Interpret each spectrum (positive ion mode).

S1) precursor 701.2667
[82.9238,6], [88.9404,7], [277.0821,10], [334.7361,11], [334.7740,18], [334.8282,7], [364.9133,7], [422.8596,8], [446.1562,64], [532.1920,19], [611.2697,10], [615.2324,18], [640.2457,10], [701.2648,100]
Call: Best ion formula, uncertain: C32H45O17+. Another ion of the same compound would help confirm this. Retention 241 s.

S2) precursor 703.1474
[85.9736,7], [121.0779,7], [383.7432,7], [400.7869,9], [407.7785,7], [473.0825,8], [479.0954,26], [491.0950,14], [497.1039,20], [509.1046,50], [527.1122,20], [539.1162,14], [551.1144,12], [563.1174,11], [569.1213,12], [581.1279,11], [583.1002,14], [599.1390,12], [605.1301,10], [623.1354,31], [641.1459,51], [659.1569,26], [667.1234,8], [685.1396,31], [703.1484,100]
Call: Best ion formula, uncertain: C30H32NaO18+. Estimated probability 0.87. Retention 243 s.
Peaks: 473.0825: C24H18NaO9+; 491.0950: C24H20NaO10+; 497.1039: C23H22NaO11+; 509.1046: C24H22NaO11+; 551.1144: C26H24NaO12+; 623.1354: C29H28NaO14+ (CH4O4 lost); 641.1459: C29H30NaO15+ (CH2O3 lost); 659.1569: C29H32NaO16+ (CO2 lost); 685.1396: C30H30NaO17+ (H2O lost); 703.1484: C30H32NaO18+ (precursor)

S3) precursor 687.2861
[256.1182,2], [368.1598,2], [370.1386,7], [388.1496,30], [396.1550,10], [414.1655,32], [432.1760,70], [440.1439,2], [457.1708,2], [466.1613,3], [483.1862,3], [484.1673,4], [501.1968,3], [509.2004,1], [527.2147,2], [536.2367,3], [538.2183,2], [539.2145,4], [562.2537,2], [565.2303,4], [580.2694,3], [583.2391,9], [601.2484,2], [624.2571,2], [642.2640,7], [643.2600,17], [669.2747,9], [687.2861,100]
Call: Best ion formula, uncertain: C32H47O16+. Another ion of the same compound would help confirm this. Retention 248 s.

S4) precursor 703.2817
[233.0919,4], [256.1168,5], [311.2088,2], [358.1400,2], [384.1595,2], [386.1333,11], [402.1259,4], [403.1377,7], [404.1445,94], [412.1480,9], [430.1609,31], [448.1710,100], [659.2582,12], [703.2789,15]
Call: Formula candidates: C36H42F3N2O9+ 0.86. Top candidate: [M+H]+ of C36H41F3N2O9. Under C36H42F3N2O9+: main product ions: 659.2582 C34H38F3N2O8+, 448.1710 C27H24F2NO3+, 386.1333 C28H17FN+, 256.1168 C10H17F3NO3+. Retention 251 s.

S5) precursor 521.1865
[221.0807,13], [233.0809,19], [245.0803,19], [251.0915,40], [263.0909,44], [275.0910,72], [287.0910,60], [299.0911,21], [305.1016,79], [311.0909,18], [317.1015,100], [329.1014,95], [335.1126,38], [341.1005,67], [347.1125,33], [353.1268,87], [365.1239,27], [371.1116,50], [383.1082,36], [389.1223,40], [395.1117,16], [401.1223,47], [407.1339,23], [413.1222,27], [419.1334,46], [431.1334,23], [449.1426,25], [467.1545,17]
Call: The ion is C22H33O14+. Retention 254 s.

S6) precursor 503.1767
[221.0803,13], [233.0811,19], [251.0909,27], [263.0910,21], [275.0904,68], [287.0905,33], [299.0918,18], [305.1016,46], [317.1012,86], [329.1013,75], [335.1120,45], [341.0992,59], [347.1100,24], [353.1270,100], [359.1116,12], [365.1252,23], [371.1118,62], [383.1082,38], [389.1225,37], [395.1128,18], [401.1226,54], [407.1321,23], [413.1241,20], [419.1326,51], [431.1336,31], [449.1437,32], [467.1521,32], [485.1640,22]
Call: Best ion formula, uncertain: C22H31O13+. Estimated probability 0.84. Retention 255 s.
Chance of each structure for C22H32O14 [M+H-H2O]+: CCCC(=O)c1c(O)c(C2OC(CO)C(O)C(O)C2O)c(O)c(C2OC(CO)C(O)C(O)C2O)c1O: 30%; something else: 70%
Peaks: 221.0803: C12H13O4+; 233.0811: C13H13O4+; 251.0909: C13H15O5+; 263.0910: C14H15O5+; 275.0904: C15H15O5+; 305.1016: C16H17O6+; 335.1120: C17H19O7+; 359.1116: C19H19O7+; 365.1252: C18H21O8+; 371.1118: C20H19O7+; 389.1225: C20H21O8+; 401.1226: C21H21O8+; 407.1321: C20H23O9+ (C2H8O4 lost); 413.1241: C22H21O8+ (H10O5 lost); 419.1326: C21H23O9+ (CH8O4 lost); 431.1336: C22H23O9+ (H8O4 lost); 449.1437: C22H25O10+ (3 H2O lost); 485.1640: C22H29O12+ (H2O lost)

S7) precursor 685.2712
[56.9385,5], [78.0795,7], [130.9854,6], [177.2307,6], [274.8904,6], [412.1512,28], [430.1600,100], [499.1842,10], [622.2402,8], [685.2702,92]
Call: Best ion formula, uncertain: C32H45O16+. Another ion of the same compound would help confirm this. Retention 259 s.

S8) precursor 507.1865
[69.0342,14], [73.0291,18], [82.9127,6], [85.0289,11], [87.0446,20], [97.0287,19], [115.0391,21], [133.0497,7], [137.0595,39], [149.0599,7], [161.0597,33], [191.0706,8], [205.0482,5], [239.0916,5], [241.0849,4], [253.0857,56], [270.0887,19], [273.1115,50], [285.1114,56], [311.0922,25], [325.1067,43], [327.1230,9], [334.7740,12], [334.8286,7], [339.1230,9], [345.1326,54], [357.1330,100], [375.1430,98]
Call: Ion C25H31O11+, likely [M+H]+ of C25H30O11; structure open. Estimated probability 0.71. Retention 271 s.
Peaks: 69.0342: C4H5O+; 73.0291: C3H5O2+; 85.0289: C4H5O2+; 87.0446: C4H7O2+; 97.0287: C5H5O2+; 115.0391: C5H7O3+; 133.0497: C5H9O4+; 137.0595: C8H9O2+; 149.0599: C9H9O2+; 161.0597: C10H9O2+; 191.0706: C11H11O3+; 239.0916: C12H15O5+; 253.0857: C16H13O3+; 270.0887: C16H14O4+•; 273.1115: C16H17O4+; 285.1114: C17H17O4+; 311.0922: C18H15O5+; 325.1067: C19H17O5+; 327.1230: C19H19O5+; 339.1230: C20H19O5+; 345.1326: C19H21O6+; 357.1330: C20H21O6+; 375.1430: C20H23O7+

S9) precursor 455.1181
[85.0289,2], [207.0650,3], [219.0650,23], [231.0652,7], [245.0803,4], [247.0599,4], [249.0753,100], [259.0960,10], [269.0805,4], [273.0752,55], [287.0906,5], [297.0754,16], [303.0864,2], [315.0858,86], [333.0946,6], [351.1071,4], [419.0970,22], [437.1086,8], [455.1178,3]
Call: Best ion formula, uncertain: C20H23O12+. Estimated probability 0.63. Retention 283 s.
Peaks: 219.0650: C12H11O4+; 231.0652: C13H11O4+; 249.0753: C13H13O5+; 259.0960: C15H15O4+; 269.0805: C16H13O4+; 273.0752: C15H13O5+; 287.0906: C16H15O5+; 297.0754: C17H13O5+; 315.0858: C17H15O6+; 351.1071: C17H19O8+; 419.0970: C20H19O10+ (2 H2O lost); 437.1086: C20H21O11+ (H2O lost); 455.1178: C20H23O12+ (precursor)

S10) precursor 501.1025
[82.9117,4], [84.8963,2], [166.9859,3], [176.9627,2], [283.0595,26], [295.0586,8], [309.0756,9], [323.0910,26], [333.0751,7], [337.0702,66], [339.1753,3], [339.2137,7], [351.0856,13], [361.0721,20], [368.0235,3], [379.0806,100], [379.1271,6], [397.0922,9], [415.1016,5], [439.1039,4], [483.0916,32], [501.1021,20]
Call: Best ion formula, uncertain: C24H21O12+. Estimated probability 0.89. Retention 288 s.
Peaks: 283.0595: C16H11O5+; 309.0756: C18H13O5+; 323.0910: C19H15O5+; 333.0751: C20H13O5+; 337.0702: C19H13O6+; 351.0856: C20H15O6+; 361.0721: C21H13O6+; 379.0806: C21H15O7+; 397.0922: C21H17O8+; 415.1016: C21H19O9+ (C3H2O3 lost); 483.0916: C24H19O11+ (H2O lost); 501.1021: C24H21O12+ (precursor)

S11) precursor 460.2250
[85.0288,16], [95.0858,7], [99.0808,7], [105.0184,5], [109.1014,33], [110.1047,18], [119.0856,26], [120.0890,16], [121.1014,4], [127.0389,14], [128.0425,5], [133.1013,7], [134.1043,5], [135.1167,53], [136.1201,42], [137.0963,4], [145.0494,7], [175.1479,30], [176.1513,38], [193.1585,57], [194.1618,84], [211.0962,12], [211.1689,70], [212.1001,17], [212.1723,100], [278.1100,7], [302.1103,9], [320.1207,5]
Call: Best ion formula, uncertain: C22H35O10+. What was isolated is the M+1 isotope of that ion. Retention 306 s.

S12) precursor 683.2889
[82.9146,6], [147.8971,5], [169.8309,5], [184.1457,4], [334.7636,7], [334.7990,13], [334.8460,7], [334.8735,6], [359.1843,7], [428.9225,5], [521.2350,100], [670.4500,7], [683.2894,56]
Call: Ion C31H48NaO15+, likely [M+Na]+ of C31H48O15; structure open. Another ion of the same compound would help confirm this. Estimated probability 0.76. Retention 330 s.
Peaks: 359.1843: C19H28NaO5+; 521.2350: C25H38NaO10+; 683.2894: C31H48NaO15+ (precursor)

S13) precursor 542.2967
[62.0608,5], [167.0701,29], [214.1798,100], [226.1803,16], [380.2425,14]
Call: Mass differences fit C6H10O5 to 380.2425. Formula candidates: C27H44NO10+ 0.76; C28H48NO5S2+ 0.11. Under C27H44NO10+: fragments: 380.2425 C21H34NO5+, 226.1803 C13H24NO2+, 214.1798 C12H24NO2+, 167.0701 C9H11O3+. Retention 331 s.

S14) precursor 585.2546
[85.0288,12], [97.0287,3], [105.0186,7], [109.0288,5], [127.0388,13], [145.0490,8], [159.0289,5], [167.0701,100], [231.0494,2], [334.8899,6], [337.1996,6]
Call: Best ion formula, uncertain: C28H41O13+. Estimated probability 0.78. Retention 339 s.
Peaks: 85.0288: C4H5O2+; 105.0186: C3H5O4+; 109.0288: C6H5O2+; 127.0388: C6H7O3+; 145.0490: C6H9O4+; 159.0289: C6H7O5+; 167.0701: C9H11O3+; 337.1996: C19H29O5+

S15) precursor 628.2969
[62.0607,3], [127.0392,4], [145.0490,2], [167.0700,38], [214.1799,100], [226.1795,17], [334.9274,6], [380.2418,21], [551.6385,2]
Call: Best ion formula, uncertain: C30H46NO13+. Estimated probability 0.78. Retention 344 s.
Peaks: 167.0700: C9H11O3+; 214.1799: C12H24NO2+; 226.1795: C13H24NO2+; 380.2418: C21H34NO5+

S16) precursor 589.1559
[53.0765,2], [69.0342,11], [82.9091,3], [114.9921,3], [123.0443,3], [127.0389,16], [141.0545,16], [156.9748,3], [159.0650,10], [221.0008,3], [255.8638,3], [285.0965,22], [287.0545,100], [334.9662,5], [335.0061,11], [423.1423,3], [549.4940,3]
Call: Ion C28H29O14+, likely [M+H]+ of C28H28O14; structure open. Estimated probability 0.74. Retention 373 s.
Peaks: 69.0342: C4H5O+; 127.0389: C6H7O3+; 141.0545: C7H9O3+; 159.0650: C7H11O4+; 285.0965: C13H17O7+; 287.0545: C15H11O6+

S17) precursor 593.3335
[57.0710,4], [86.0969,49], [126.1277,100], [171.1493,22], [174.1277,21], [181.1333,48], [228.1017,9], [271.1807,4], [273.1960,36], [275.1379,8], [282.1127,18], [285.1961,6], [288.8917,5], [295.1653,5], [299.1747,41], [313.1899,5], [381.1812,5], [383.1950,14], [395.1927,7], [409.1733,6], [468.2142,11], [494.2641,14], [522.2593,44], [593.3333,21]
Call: Small ions: 174.1277 C12H16N+, 126.1277 C8H16N+, 86.0969 C5H12N+. Retention 420 s.

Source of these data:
Species: Dryopteris
Instrument: Orbitrap Fusion
Setting: botanical garden, adult live plants
Material: stem
Title: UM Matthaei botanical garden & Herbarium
